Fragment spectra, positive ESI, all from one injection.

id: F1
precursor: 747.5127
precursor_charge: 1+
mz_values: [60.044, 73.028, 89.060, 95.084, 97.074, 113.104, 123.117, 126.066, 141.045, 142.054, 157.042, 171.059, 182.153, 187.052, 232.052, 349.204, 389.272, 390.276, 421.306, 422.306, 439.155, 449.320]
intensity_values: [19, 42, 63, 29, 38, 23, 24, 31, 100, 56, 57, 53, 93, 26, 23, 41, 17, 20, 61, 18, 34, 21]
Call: Low-mass fragments fit 123.117 C9H15+, 89.060 C4H9O2+, 73.028 C3H5O2+, 60.044 C2H6NO+. Often a marker: 89.060 (polyethylene glycol unit); isomers are possible. It comes off at 324 s.

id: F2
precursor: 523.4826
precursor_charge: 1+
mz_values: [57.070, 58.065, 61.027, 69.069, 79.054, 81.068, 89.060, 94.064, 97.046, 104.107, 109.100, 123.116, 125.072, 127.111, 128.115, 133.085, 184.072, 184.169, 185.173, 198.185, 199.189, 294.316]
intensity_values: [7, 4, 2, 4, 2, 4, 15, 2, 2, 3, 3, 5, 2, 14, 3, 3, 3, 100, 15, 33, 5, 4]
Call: Ranked ion formulas (unconfirmed): C32H63N2O3+ (71% of fragment height). The first would be C32H62N2O3 as [M+H]+. Assuming C32H63N2O3+: main product ions: 198.185 C12H24NO+, 184.169 C11H22NO+, 127.111 C8H15O+, 123.116 C9H15+, 58.065 C3H8N+, 57.070 C4H9+. It comes off at 324 s.

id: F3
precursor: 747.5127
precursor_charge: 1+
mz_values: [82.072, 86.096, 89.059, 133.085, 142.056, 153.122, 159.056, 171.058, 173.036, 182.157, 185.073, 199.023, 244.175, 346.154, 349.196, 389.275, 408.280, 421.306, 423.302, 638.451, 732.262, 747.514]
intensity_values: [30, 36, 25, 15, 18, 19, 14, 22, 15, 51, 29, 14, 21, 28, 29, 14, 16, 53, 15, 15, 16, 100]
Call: Low-mass fragments fit 89.059 C4H9O2+, 86.096 C5H12N+. Often a marker: 89.059 (polyethylene glycol unit), 86.096 (leucine or isoleucine immonium); isomers are possible. It comes off at 324 s.

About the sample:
Source: Tunicata
MS platform: 6545 Q-TOF LC/MS
Preparation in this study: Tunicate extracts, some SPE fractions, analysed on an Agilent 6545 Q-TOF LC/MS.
Material: tunicate
Method: Agilent 6545 Q-TOF LC/MS
Project: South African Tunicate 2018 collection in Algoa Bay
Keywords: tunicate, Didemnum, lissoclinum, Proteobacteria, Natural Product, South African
